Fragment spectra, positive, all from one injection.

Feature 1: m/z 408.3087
{"data": {"355.2627": [100, "C24H35O2+ (loss of 2 H2O + NH3)"], "373.2732": [25, "C24H37O3+ (loss of H2O + NH3)"], "221.1261": 16, "337.2546": 11, "199.1081": 10, "247.1695": [10, "C16H23O2+"], "363.2250": 9, "136.0758": 9, "124.0756": 8, "226.1181": 8, "211.1485": [7, "C16H19+"], "145.1011": [7, "C11H13+"], "261.1838": [7, "C17H25O2+"], "213.1632": [7, "C16H21+"], "159.1170": [7, "C12H15+"], "107.0854": [6, "C8H11+"], "110.0715": 4, "161.1322": 4}}
Assignment: Tentatively 7alpha-hydroxy-3-oxo-5beta-cholan-24-oate, CC(CCC(=O)O)C1CCC2C3C(O)CC4CC(=O)CCC4(C)C3CCC12C or a related isomer (C24H38O4, [M+NH4]+). Class: Steroids and steroid derivatives. RT 228 s.
Possible structures for C24H38O4 [M+NH4]+ (probability): 0.30 Apocholic acid, CC(CCC(=O)O)C1CCC2=C3CCC4CC(O)CCC4(C)C3CC(O)C21C | 0.12 7alpha-hydroxy-3-oxo-5beta-cholan-24-oate, CC(CCC(=O)O)C1CCC2C3C(O)CC4CC(=O)CCC4(C)C3CCC12C | 0.58 none of these

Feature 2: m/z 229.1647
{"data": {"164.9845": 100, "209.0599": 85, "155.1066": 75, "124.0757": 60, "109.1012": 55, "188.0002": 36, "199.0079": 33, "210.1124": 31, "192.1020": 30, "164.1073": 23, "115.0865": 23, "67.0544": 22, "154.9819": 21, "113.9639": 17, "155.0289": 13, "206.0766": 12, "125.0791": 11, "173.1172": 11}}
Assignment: Ion formula C10H21N4O2+; adduct and structure open. This scan alone may not settle the call. RT 232 s.

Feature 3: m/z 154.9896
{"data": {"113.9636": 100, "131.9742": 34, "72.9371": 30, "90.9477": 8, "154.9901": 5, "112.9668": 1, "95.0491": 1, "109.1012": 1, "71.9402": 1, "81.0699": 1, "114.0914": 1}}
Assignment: Likely inorganic or metal-containing ion. RT 231 s.

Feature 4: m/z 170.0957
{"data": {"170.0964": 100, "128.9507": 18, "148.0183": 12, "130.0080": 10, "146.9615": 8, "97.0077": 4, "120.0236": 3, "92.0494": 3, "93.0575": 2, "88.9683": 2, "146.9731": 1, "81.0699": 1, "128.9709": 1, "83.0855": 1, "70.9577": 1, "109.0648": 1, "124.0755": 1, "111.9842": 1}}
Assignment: Ion formula probably C12H12N+. RT 233 s.

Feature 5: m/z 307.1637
{"data": {"164.0706": [100, "C9H10NO2+"], "124.0757": [56, "C7H10NO+"], "166.0863": [36, "C9H12NO2+"], "138.0913": [26, "C8H12NO+"], "182.0812": [22, "C9H12NO3+"], "152.0705": [14, "C8H10NO2+"], "184.0969": [13, "C9H14NO3+"], "126.0914": [5, "C7H12NO+"], "136.0756": [5, "C8H10NO+"], "170.0807": 3, "289.1544": 1}}
Assignment: Ion formula probably C16H23N2O4+. This scan alone may not settle the call. RT 219 s.

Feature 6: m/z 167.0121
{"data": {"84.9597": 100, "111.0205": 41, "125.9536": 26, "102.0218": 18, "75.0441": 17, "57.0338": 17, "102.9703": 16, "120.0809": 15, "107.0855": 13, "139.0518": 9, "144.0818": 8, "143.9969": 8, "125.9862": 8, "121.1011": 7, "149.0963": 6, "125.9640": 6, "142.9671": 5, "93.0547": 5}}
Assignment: Likely inorganic or metal-containing ion. This scan alone may not settle the call. RT 230 s.

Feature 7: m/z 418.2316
{"data": {"293.1493": [100, "C15H21N2O4+"], "220.1332": [54, "C13H18NO2+"], "232.1332": [38, "C14H18NO2+"], "249.1596": [32, "C14H21N2O2+"], "206.1175": [28, "C12H16NO2+"], "194.1177": [22, "C11H16NO2+"], "180.1019": [16, "C10H14NO2+"], "166.0863": [16, "C9H12NO2+"], "56.0499": [13, "C3H6N+"], "128.0707": [10, "C6H10NO2+"], "294.1344": [8, "C15H20NO5+"], "126.0546": [6, "C6H8NO2+"], "168.1017": [6, "C9H14NO2+"], "136.1121": [4, "C9H14N+"], "188.1429": 4, "82.0650": 4, "148.1120": 3, "124.0756": 3}}
Assignment: Ion formula probably C22H32N3O5+. RT 220 s.

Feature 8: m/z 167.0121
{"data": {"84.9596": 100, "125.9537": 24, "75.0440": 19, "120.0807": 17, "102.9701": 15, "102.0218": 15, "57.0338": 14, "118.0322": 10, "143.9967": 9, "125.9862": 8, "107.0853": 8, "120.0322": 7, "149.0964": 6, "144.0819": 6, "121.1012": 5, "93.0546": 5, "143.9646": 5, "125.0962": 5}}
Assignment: Probably not a sample metabolite as such: calcium adduct ion, CaC5H7N2O2+. This scan alone may not settle the call. RT 214 s.

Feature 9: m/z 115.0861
{"data": {"115.0865": [100, "precursor"], "58.0654": [20, "C3H8N+ (loss of C2H3NO)"], "87.0916": [14, "C4H11N2+ (loss of CO)"], "56.0498": [3, "C3H6N+ (loss of C2H5NO)"]}}
Assignment: Tentatively 1,3-Dimethyl-2-imidazolidinone, CN1CCN(C)C1=O (C5H10N2O, [M+H]+). RT 229 s.
Possible structures for C5H10N2O [M+H]+ (probability): 0.68 1,3-Dimethyl-2-imidazolidinone, CN1CCN(C)C1=O | 0.07 1-methylpiperazin-2-one, CN1CCNCC1=O | 0.25 none of these

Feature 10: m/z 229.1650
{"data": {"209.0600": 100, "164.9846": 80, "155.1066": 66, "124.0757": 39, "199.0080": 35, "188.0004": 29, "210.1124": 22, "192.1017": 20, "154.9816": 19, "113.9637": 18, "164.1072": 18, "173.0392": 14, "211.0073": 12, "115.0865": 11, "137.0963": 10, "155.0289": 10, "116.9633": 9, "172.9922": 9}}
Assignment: Ion formula probably C10H21N4O2+. This spectrum alone may not be enough to confirm it. Much of the strong signal is not assigned to this ion. RT 213 s.

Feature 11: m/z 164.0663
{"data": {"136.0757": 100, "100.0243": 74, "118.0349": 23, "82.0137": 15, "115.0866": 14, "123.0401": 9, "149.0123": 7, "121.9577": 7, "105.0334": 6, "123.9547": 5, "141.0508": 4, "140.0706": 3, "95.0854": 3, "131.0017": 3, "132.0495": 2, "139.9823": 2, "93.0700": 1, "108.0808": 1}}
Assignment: No confident formula. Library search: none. RT 221 s.

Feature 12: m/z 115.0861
{"data": {"115.0865": [100, "precursor"], "58.0654": [22, "C3H8N+ (loss of C2H3NO)"], "87.0916": [14, "C4H11N2+ (loss of CO)"], "56.0498": [3, "C3H6N+ (loss of C2H5NO)"]}}
Assignment: Tentatively 1,3-Dimethyl-2-imidazolidinone, CN1CCN(C)C1=O (C5H10N2O, [M+H]+). RT 213 s.
Possible structures for C5H10N2O [M+H]+ (probability): 0.68 1,3-Dimethyl-2-imidazolidinone, CN1CCN(C)C1=O | 0.07 1-methylpiperazin-2-one, CN1CCNCC1=O | 0.25 none of these

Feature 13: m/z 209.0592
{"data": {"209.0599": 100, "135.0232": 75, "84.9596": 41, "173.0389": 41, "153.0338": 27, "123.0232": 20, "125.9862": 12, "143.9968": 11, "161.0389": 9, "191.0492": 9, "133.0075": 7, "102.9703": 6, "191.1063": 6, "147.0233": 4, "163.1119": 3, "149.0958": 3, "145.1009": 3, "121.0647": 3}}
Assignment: Mass differences fit H2O to 191.0492, 2 H2O to 173.0389. No confident formula. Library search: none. RT 213 s.

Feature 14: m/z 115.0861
{"data": {"115.0865": [100, "precursor"], "58.0654": [22, "C3H8N+ (loss of C2H3NO)"], "87.0916": [15, "C4H11N2+ (loss of CO)"], "56.0498": [3, "C3H6N+ (loss of C2H5NO)"]}}
Assignment: Tentatively 1,3-Dimethyl-2-imidazolidinone, CN1CCN(C)C1=O (C5H10N2O, [M+H]+). RT 218 s.
Possible structures for C5H10N2O [M+H]+ (probability): 0.68 1,3-Dimethyl-2-imidazolidinone, CN1CCN(C)C1=O | 0.07 1-methylpiperazin-2-one, CN1CCNCC1=O | 0.25 none of these

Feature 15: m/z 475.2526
{"data": {"229.1546": [100, "C11H21N2O3+"], "70.0652": [60, "C4H8N+"], "120.0808": [20, "C8H10N+"], "180.1018": [17, "C10H14NO2+"], "206.0813": [15, "C11H12NO3+"], "219.1491": [13, "C13H19N2O+"], "72.0809": [9, "C4H10N+"], "185.0918": [7, "C8H13N2O3+"], "166.0862": [5, "C9H12NO2+"], "333.1432": [5, "C17H21N2O5+"], "124.0752": 4, "171.0766": 3, "162.0910": 2, "234.1122": 2, "301.1544": 2, "183.1488": 2, "247.1432": 2, "350.1718": 1}}
Assignment: Ion formula probably C22H36N4NaO6+. Another ion of the same compound would help confirm this. RT 227 s.

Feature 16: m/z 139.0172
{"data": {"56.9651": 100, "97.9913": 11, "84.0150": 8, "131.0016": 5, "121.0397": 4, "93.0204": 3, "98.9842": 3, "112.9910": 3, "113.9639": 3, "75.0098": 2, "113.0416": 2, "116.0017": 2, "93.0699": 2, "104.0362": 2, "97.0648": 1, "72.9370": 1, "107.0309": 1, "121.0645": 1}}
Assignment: Probably not a sample metabolite as such: calcium adduct ion, CaC4H7N2O+. RT 217 s.

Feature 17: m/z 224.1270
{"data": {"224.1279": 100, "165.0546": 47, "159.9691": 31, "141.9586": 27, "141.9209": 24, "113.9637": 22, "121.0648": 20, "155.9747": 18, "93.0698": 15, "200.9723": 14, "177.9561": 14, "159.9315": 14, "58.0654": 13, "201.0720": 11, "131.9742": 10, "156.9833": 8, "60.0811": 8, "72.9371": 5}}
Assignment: Ion formula C12H18NO3+; adduct and structure open. This scan alone may not settle the call. RT 213 s.

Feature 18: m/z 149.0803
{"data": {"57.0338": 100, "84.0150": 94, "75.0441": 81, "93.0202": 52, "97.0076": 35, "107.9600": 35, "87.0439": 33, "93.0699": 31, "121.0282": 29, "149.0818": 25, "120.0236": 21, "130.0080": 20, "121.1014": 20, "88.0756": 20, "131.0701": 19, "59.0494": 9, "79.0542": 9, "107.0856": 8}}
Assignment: Ion formula C6H13O4+; adduct and structure open. RT 209 s.

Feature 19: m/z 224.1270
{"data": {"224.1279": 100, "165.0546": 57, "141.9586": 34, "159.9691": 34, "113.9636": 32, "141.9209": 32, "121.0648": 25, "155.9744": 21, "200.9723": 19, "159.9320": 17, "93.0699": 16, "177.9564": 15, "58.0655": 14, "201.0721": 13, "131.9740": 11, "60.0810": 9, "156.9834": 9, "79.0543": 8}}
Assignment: Ion formula probably C12H18NO3+. Another ion of the same compound would help confirm this. Much of the strong signal is not assigned to this ion. RT 233 s.

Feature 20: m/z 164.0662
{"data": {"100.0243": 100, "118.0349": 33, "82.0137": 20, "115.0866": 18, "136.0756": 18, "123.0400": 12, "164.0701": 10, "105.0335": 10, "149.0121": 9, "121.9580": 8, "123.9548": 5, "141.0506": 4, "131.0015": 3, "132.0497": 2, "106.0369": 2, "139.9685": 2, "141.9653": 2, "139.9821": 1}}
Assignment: No confident formula. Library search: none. RT 231 s.

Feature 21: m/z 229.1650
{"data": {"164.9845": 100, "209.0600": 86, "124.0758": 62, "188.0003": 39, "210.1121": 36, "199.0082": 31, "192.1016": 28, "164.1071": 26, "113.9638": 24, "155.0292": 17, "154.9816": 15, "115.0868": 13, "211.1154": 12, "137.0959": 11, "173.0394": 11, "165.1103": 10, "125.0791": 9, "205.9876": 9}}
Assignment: Ion formula probably C10H21N4O2+. This spectrum alone may not be enough to confirm it. Much of the strong signal is not assigned to this ion. RT 219 s.

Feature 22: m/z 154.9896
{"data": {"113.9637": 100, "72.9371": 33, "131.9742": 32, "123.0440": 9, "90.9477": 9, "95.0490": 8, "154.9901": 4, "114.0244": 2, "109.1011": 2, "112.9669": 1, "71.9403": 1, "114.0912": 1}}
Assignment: Likely inorganic or metal-containing ion. RT 225 s.

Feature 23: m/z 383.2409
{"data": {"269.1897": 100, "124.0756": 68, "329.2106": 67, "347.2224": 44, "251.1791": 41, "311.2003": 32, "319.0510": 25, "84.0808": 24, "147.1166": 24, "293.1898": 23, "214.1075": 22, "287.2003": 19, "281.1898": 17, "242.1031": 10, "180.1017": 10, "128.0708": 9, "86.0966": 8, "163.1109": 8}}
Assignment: Mass differences fit 2 H2O to 347.2224, 3 H2O to 329.2106. Low-mass fragments fit 147.1166 C11H15+, 128.0708 C6H10NO2+, 124.0756 C7H10NO+, 86.0966 C5H12N+, 84.0808 C5H10N+. No confident formula. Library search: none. RT 211 s.

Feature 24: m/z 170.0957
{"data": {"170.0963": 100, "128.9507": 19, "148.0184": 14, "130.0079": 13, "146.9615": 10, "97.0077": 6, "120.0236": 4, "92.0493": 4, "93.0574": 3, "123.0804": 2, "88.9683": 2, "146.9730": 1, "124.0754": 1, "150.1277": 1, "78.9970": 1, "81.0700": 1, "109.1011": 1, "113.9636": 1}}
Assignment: Ion formula probably C12H12N+. RT 225 s.

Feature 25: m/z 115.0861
{"data": {"115.0865": [100, "precursor"], "58.0654": [21, "C3H8N+ (loss of C2H3NO)"], "87.0916": [14, "C4H11N2+ (loss of CO)"], "56.0498": [3, "C3H6N+ (loss of C2H5NO)"]}}
Assignment: Tentatively 1,3-Dimethyl-2-imidazolidinone, CN1CCN(C)C1=O (C5H10N2O, [M+H]+). RT 224 s.
Possible structures for C5H10N2O [M+H]+ (probability): 0.68 1,3-Dimethyl-2-imidazolidinone, CN1CCN(C)C1=O | 0.07 1-methylpiperazin-2-one, CN1CCNCC1=O | 0.25 none of these

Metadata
Species: Panthera leo
Instrument: Q Exactive
Sample: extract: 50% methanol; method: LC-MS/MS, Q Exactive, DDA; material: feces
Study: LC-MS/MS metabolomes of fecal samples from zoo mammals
